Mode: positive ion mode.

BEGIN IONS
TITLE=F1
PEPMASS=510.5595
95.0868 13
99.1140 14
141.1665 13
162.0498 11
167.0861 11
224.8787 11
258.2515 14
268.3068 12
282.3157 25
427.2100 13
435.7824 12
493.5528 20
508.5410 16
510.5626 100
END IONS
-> Ion formula probably C34H72NO+. It comes off at 2.8 min.

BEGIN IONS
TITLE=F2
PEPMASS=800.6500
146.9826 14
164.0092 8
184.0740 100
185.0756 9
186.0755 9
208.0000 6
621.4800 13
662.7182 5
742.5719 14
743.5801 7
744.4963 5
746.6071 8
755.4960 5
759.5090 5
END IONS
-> Probably PC O-38:2, C46H90NO7P, as [M+H]+. It comes off at 2.9 min.
Peak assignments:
- m/z 746.6071 C42H85NO7P+
- m/z 742.5719 C42H81NO7P+
- m/z 208.0000 C5H7NO6P+
- m/z 184.0740 C5H15NO4P+

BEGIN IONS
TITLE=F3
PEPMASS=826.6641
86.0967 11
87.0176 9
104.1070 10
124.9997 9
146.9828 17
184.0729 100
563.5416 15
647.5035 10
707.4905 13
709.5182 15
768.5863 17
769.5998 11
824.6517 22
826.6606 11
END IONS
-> A weak lead: PC O-40:3, C48H92NO7P, [M+H]+. It comes off at 3.0 min.
Peak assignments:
- m/z 826.6606 C48H93NO7P+ (precursor)
- m/z 769.5998 C44H84NO7P+•
- m/z 768.5863 C44H83NO7P+
- m/z 647.5035 C36H72O7P+
- m/z 563.5416 C37H71O3+
- m/z 184.0729 C5H15NO4P+
- m/z 124.9997 C2H6O4P+
- m/z 104.1070 C5H14NO+
- m/z 86.0967 C5H12N+

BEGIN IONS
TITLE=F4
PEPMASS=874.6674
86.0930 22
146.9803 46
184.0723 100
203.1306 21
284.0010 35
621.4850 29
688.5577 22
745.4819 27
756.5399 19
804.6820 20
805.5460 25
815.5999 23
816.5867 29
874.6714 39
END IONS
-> A weak lead: PC O-44:7, C52H92NO7P, [M+H]+. It comes off at 2.4 min.

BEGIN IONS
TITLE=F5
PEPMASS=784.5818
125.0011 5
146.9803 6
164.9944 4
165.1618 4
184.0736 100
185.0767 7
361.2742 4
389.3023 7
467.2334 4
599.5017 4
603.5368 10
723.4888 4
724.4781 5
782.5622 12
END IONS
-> Ion C44H83NO8P+, likely [M+H]+ of C44H82NO8P; structure open. It comes off at 1.8 min.
Peak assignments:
- m/z 603.5368 C39H71O4+
- m/z 599.5017 C39H67O4+
- m/z 389.3023 C25H41O3+
- m/z 361.2742 C23H37O3+
- m/z 184.0736 C5H15NO4P+
- m/z 164.9944 C4H6O5P+

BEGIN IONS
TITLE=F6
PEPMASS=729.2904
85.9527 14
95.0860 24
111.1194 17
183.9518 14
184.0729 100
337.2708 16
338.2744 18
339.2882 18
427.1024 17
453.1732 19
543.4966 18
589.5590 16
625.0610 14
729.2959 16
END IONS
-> By mass alone: 95.0860 C7H11+. No formula scored well. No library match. It comes off at 1.5 min.

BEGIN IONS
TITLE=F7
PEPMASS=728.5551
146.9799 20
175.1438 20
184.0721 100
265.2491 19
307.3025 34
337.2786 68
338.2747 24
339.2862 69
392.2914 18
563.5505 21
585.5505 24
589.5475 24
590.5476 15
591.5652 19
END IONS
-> A weak lead: PE O-36:3, C41H78NO7P, [M+H]+. It comes off at 2.0 min.
Peak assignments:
- m/z 590.5476 C38H72NO3+
- m/z 392.2914 C20H43NO4P+
- m/z 337.2786 C24H35N+•
- m/z 184.0721 C5H15NO4P+

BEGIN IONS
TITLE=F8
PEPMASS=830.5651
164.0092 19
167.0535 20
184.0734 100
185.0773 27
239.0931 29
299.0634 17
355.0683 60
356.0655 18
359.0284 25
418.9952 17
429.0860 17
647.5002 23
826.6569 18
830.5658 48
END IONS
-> Ion formula probably C48H81NO8P+. It comes off at 2.9 min.

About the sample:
Instrument: maXis
Method: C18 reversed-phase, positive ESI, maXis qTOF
Run type: blank
Study: Cross Sectional CF Sputum Samples
